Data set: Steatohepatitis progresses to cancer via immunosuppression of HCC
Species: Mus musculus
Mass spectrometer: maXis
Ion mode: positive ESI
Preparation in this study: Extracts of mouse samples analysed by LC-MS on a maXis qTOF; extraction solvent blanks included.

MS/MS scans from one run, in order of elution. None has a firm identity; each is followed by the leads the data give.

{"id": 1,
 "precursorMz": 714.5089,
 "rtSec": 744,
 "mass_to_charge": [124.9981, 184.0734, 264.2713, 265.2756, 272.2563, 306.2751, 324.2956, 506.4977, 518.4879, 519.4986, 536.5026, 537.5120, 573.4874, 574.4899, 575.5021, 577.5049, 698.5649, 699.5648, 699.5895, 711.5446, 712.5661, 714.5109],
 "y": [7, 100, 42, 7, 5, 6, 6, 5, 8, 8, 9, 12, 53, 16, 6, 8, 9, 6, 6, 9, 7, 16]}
Best ion formula, uncertain: C39H73NO8P+. Likely class: Glycerophospholipids.
Peaks: 124.9981 = C2H6O4P+; 272.2563 = C16H34NO2+; 306.2751 = C20H36NO+; 518.4879 = C34H64NO2+; 536.5026 = C34H66NO3+; 573.4874 = C37H65O4+; 575.5021 = C37H67O4+; 714.5109 = precursor

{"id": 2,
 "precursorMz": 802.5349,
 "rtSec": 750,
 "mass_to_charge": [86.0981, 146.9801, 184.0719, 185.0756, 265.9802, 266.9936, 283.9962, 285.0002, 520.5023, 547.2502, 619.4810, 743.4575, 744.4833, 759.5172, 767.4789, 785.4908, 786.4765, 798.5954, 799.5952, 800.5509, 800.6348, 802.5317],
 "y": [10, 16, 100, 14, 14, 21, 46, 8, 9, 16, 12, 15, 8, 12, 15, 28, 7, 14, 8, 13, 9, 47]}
Best ion formula, uncertain: C46H77NO8P+. Likely class: Glycerophospholipids.
Peaks: 184.0719 = C5H15NO4P+; 283.9962 = C10H7NO7P+; 743.4575 = C43H68O8P+; 802.5317 = precursor

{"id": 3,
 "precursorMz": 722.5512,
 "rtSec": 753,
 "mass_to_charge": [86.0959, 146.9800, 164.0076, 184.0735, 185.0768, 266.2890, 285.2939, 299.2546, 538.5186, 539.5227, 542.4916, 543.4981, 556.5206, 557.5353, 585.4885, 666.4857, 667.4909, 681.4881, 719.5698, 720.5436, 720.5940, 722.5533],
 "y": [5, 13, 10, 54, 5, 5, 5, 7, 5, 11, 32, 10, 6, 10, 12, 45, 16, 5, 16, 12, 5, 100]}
Tentative formulas, best first: C42H76NO8+ (score 0.23, explains 71%). Mass differences fit C4H8 to 666.4857, C6H12O6 to 542.4916. Small ions: 86.0959 C5H12N+.
